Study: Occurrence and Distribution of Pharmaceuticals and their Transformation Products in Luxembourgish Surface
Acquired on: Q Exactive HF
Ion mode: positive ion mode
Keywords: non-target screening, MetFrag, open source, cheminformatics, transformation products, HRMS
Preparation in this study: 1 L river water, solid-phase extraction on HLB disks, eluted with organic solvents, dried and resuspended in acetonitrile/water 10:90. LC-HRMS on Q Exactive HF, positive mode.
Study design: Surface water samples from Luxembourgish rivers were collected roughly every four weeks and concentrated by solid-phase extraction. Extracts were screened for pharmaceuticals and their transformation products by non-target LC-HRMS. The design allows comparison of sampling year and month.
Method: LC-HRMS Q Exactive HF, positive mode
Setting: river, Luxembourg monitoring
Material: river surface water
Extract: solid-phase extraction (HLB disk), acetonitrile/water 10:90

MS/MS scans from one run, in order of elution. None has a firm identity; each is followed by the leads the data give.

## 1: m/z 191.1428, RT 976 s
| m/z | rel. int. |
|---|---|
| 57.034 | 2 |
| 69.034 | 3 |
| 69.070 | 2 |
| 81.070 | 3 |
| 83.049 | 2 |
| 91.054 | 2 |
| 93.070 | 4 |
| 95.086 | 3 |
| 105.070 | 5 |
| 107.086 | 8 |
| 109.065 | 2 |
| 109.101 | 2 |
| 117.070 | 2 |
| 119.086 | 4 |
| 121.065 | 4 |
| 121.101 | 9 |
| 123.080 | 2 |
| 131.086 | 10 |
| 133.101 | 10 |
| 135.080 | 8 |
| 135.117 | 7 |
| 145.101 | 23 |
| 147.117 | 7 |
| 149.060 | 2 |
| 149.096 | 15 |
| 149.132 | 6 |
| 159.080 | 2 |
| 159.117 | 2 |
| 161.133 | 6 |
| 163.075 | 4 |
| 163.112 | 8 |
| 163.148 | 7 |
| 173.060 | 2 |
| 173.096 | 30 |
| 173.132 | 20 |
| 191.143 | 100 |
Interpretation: The ion is C13H19O+.
Fragment ions: 57.034 C3H5O+ loss of C10H14 | 69.034 C4H5O+ loss of C9H14 | 69.070 C5H9+ loss of C8H10O | 81.070 C6H9+ loss of C7H10O | 83.049 C5H7O+ loss of C8H12 | 91.054 C7H7+ loss of C6H12O | 93.070 C7H9+ loss of C6H10O | 95.086 C7H11+ loss of C6H8O | 105.070 C8H9+ loss of C5H10O | 107.086 C8H11+ loss of C5H8O | 109.065 C7H9O+ loss of C6H10 | 109.101 C8H13+ loss of C5H6O | 117.070 C9H9+ loss of C4H10O | 119.086 C9H11+ loss of C4H8O | 121.065 C8H9O+ loss of C5H10 | 121.101 C9H13+ loss of C4H6O | 123.080 C8H11O+ loss of C5H8 | 131.086 C10H11+ loss of C3H8O | 133.101 C10H13+ loss of C3H6O | 135.080 C9H11O+ loss of C4H8 | 135.117 C10H15+ loss of C3H4O | 145.101 C11H13+ loss of C2H6O | 147.117 C11H15+ loss of C2H4O | 149.096 C10H13O+ loss of C3H6 | 149.132 C11H17+ loss of C2H2O | 159.117 C12H15+ loss of CH4O | 161.133 C12H17+ loss of CH2O | 163.112 C11H15O+ loss of C2H4 | 163.148 C12H19+ loss of CO | 173.132 C13H17+ loss of H2O | 191.143 C13H19O+ precursor

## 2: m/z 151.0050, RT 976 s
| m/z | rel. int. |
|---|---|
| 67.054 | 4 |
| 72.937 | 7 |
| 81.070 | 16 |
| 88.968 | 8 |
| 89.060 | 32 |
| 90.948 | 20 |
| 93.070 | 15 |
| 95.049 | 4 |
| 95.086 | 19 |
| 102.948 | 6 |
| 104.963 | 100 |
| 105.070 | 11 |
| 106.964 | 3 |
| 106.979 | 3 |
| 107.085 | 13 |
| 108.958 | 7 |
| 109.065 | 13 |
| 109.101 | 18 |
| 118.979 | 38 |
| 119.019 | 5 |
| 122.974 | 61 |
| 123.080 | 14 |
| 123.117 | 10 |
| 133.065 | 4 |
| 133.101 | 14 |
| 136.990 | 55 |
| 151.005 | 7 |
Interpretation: Reads as inorganic or metal-containing ion.

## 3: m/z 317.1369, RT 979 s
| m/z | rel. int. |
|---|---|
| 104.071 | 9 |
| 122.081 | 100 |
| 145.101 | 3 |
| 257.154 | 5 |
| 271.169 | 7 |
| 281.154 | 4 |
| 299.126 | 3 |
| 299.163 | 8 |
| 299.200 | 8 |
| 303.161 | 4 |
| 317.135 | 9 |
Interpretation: Ion formula probably C16H22NaO5+. Another ion of the same compound would help confirm this. Some main peaks are unassigned, so the spectrum may be mixed.

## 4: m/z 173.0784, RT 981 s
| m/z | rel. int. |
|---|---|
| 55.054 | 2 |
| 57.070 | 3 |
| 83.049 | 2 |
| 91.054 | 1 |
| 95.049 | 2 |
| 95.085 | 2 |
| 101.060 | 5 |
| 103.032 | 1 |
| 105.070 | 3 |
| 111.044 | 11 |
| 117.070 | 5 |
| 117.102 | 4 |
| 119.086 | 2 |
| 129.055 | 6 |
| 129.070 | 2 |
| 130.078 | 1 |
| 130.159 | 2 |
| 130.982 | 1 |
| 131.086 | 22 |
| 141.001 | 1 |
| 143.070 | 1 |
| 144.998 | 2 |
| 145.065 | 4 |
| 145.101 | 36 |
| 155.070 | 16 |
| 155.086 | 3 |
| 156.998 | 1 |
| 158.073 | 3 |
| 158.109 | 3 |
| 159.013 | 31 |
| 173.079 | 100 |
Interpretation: By mass alone: 57.070 C4H9+.

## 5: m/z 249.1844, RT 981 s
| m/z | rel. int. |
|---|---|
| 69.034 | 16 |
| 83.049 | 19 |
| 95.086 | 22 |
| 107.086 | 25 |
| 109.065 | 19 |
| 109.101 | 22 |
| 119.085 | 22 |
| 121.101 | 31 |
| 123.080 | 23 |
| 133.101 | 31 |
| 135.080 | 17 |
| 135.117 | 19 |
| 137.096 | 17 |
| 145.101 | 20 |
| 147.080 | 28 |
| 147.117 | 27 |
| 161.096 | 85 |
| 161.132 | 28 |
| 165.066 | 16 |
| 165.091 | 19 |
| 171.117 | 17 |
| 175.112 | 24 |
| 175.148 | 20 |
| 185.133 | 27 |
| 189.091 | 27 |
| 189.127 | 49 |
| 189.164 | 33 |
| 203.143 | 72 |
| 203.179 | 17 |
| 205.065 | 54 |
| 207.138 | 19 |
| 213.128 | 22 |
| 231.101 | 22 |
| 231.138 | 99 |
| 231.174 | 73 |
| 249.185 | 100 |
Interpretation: The ion is C16H25O2+.
Fragment ions: 69.034 C4H5O+ loss of C12H20O | 83.049 C5H7O+ loss of C11H18O | 95.086 C7H11+ loss of C9H14O2 | 107.086 C8H11+ loss of C8H14O2 | 109.065 C7H9O+ loss of C9H16O | 109.101 C8H13+ loss of C8H12O2 | 119.085 C9H11+ loss of C7H14O2 | 121.101 C9H13+ loss of C7H12O2 | 123.080 C8H11O+ loss of C8H14O | 133.101 C10H13+ loss of C6H12O2 | 135.080 C9H11O+ loss of C7H14O | 135.117 C10H15+ loss of C6H10O2 | 137.096 C9H13O+ loss of C7H12O | 145.101 C11H13+ loss of C5H12O2 | 147.080 C10H11O+ loss of C6H14O | 147.117 C11H15+ loss of C5H10O2 | 161.096 C11H13O+ loss of C5H12O | 161.132 C12H17+ loss of C4H8O2 | 165.091 C10H13O2+ loss of C6H12 | 171.117 C13H15+ loss of C3H10O2 | 175.112 C12H15O+ loss of C4H10O | 175.148 C13H19+ loss of C3H6O2 | 185.133 C14H17+ loss of C2H8O2 | 189.127 C13H17O+ loss of C3H8O | 189.164 C14H21+ loss of C2H4O2 | 203.143 C14H19O+ loss of C2H6O | 203.179 C15H23+ loss of CH2O2 | 207.138 C13H19O2+ loss of C3H6 | 231.174 C16H23O+ loss of H2O | 249.185 C16H25O2+ precursor

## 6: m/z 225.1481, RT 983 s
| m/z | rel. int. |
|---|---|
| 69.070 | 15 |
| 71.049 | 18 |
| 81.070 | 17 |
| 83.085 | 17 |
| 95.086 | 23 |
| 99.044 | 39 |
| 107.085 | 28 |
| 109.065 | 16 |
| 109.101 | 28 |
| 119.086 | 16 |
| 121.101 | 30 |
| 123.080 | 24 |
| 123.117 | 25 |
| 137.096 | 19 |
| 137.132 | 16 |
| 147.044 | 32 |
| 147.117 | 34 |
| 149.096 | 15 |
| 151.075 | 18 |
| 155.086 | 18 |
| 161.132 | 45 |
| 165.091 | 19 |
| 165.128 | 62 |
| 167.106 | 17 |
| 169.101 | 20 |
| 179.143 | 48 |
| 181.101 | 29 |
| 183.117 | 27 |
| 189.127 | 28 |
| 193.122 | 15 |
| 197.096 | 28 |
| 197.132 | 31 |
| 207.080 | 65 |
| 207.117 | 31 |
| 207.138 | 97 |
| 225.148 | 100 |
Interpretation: C13H21O3+; most likely C13H20O3 as [M+H]+. No structure assigned.
Fragment ions: 69.070 C5H9+ loss of C8H12O3 | 71.049 C4H7O+ loss of C9H14O2 | 81.070 C6H9+ loss of C7H12O3 | 83.085 C6H11+ loss of C7H10O3 | 95.086 C7H11+ loss of C6H10O3 | 99.044 C5H7O2+ loss of C8H14O | 107.085 C8H11+ loss of C5H10O3 | 109.065 C7H9O+ loss of C6H12O2 | 109.101 C8H13+ loss of C5H8O3 | 119.086 C9H11+ loss of C4H10O3 | 121.101 C9H13+ loss of C4H8O3 | 123.080 C8H11O+ loss of C5H10O2 | 123.117 C9H15+ loss of C4H6O3 | 137.096 C9H13O+ loss of C4H8O2 | 137.132 C10H17+ loss of C3H4O3 | 147.117 C11H15+ loss of C2H6O3 | 149.096 C10H13O+ loss of C3H8O2 | 151.075 C9H11O2+ loss of C4H10O | 155.086 C12H11+ loss of CH10O3 | 161.132 C12H17+ loss of CH2O2 + H2O | 165.091 C10H13O2+ loss of C3H8O | 165.128 C11H17O+ loss of C2H4O2 | 167.106 C10H15O2+ loss of C3H6O | 179.143 C12H19O+ loss of CH2O2 | 189.127 C13H17O+ loss of 2 H2O | 193.122 C12H17O2+ loss of CH4O | 207.138 C13H19O2+ loss of H2O | 225.148 C13H21O3+ precursor

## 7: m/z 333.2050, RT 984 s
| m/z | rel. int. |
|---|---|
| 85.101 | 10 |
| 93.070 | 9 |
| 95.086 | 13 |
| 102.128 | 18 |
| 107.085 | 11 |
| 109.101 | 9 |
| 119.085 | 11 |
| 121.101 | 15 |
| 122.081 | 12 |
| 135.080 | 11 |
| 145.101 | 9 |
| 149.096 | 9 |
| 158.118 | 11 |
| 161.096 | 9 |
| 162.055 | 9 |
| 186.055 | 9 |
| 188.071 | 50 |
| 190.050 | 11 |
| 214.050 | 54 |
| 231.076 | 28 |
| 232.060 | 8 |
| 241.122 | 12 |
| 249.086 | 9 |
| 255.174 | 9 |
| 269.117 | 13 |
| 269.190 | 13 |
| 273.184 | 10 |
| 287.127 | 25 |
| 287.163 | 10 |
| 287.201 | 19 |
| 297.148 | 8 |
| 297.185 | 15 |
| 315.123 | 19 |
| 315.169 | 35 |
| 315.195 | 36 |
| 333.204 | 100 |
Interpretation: C20H29O4+; most likely C20H28O4 as [M+H]+. No structure assigned.

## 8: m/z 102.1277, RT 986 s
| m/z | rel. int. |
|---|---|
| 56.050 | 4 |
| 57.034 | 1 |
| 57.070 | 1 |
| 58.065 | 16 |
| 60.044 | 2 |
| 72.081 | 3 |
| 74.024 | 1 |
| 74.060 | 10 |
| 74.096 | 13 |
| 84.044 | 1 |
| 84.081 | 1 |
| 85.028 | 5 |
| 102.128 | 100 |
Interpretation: [M+H]+ of C6H15N; best candidate, uncertain: Triethylamine, CCN(CC)CC.
Chance of each structure for C6H15N [M+H]+: 56% Triethylamine, CCN(CC)CC | 44% not listed
Fragment ions: 57.070 C4H9+ loss of C2H7N | 58.065 C3H8N+ loss of C3H8 | 72.081 C4H10N+ loss of C2H6 | 74.096 C4H12N+ loss of C2H4 | 102.128 C6H16N+ precursor
